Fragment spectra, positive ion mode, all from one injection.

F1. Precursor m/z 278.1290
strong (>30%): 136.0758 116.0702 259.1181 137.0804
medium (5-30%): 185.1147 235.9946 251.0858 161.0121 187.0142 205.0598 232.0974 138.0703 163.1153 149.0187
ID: Fragments with one fitting formula: 136.0758 C8H10NO+. Retention 73 s.

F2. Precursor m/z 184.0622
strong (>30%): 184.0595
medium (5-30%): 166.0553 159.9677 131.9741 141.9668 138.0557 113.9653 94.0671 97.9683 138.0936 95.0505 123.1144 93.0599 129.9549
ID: Mass differences fit CH2O2 to 138.0557. Fragments with one fitting formula: 138.0557 C7H8NO2+. Retention 111 s.

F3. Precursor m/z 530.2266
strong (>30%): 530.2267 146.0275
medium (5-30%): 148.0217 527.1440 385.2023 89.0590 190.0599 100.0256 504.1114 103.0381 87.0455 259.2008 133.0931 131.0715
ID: Fragments with one fitting formula: 103.0381 C4H7O3+, 89.0590 C4H9O2+. Retention 154 s.

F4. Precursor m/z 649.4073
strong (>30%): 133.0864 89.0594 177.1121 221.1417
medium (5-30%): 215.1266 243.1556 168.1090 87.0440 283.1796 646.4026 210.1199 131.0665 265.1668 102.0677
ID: Fragments with one fitting formula: 89.0594 C4H9O2+, 87.0440 C4H7O2+. Retention 238 s.

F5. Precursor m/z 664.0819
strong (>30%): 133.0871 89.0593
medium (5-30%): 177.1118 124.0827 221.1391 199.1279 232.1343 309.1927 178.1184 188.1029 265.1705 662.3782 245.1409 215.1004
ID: Fragments with one fitting formula: 89.0593 C4H9O2+. Retention 239 s.

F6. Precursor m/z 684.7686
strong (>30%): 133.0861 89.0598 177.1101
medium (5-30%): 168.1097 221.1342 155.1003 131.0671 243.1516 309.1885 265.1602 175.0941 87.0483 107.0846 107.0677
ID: Fragments with one fitting formula: 107.0846 C8H11+, 89.0598 C4H9O2+. Retention 239 s.

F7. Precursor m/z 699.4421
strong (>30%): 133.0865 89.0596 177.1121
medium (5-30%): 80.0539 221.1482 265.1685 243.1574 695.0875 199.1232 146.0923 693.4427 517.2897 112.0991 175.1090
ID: Tentative composition C36H63N2O11+. This ion alone may not settle the call. Retention 240 s.
Assigned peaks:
  m/z 89.0596 C4H9O2+
  m/z 199.1232 C13H15N2+
  m/z 221.1482 C9H21N2O4+
  m/z 243.1574 C13H23O4+
  m/z 265.1685 C18H21N2+
  m/z 517.2897 C25H43NO10+•

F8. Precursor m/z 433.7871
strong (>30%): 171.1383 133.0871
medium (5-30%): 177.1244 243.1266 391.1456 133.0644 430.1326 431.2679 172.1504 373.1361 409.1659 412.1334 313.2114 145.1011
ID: Fragments with one fitting formula: 171.1383 C10H19O2+, 145.1011 C11H13+. Retention 303 s.

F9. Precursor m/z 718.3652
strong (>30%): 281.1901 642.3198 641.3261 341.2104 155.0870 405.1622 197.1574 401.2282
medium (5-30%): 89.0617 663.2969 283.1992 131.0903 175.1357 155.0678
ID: Tentative composition C34H56NO15+. This ion alone may not settle the call. Retention 321 s.
Assigned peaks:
  m/z 175.1357 C12H17N+•
  m/z 281.1901 C20H25O+
  m/z 341.2104 C22H29O3+
  m/z 405.1622 C17H27NO10+•
  m/z 641.3261 C28H51NO15+•
  m/z 642.3198 C32H50O13+•

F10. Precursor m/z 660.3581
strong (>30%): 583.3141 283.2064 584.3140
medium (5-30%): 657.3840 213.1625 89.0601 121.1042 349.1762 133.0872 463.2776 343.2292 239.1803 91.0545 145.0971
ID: Tentative composition C32H54NO13+. This ion alone may not settle the call. Retention 331 s.

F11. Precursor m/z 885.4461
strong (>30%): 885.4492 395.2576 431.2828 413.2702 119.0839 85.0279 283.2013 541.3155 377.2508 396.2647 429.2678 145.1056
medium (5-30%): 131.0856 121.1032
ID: Fragments with one fitting formula: 131.0856 C10H11+, 85.0279 C4H5O2+. Retention 339 s.

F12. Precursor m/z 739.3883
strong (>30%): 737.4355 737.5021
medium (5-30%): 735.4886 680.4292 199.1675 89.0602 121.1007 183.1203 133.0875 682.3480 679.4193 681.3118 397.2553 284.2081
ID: Fragments with one fitting formula: 121.1007 C9H13+, 89.0602 C4H9O2+. Retention 339 s.

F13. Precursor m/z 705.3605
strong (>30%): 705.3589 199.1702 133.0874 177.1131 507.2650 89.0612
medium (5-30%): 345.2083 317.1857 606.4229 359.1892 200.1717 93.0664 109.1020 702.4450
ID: Fragments with one fitting formula: 109.1020 C8H13+. Retention 340 s.

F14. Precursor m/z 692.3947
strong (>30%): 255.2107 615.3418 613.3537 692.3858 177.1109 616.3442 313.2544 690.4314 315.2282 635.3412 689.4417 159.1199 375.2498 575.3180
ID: Not annotated. Retention 362 s.

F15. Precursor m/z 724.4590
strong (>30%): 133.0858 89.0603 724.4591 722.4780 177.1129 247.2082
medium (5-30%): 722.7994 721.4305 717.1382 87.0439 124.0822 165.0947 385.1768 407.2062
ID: Fragments with one fitting formula: 89.0603 C4H9O2+, 87.0439 C4H7O2+. Retention 366 s.

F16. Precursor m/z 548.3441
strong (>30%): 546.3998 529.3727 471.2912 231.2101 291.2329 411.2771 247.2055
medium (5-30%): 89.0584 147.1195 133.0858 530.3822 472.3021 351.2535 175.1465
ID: Tentative composition C27H50NO10+. Retention 388 s.

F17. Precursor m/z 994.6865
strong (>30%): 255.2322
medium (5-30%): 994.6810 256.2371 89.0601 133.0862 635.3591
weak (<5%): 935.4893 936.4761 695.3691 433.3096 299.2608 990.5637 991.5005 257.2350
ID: Fragments with one fitting formula: 89.0601 C4H9O2+. Retention 405 s.

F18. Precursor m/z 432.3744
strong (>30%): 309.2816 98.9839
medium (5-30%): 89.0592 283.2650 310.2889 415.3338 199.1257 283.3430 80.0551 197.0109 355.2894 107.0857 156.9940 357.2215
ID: Fragments with one fitting formula: 107.0857 C8H11+, 89.0592 C4H9O2+. Retention 465 s.

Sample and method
Species: Homo sapiens
Instrument: maXis impact HD
Preparation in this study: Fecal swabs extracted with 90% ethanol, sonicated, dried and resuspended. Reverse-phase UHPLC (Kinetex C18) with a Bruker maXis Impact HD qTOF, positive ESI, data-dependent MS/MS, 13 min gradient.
Material: stool (fecal swab)
Extract: 90% ethanol-water
Method: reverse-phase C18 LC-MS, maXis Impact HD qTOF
Data set: American Gut Phase 1 - Metabolomics
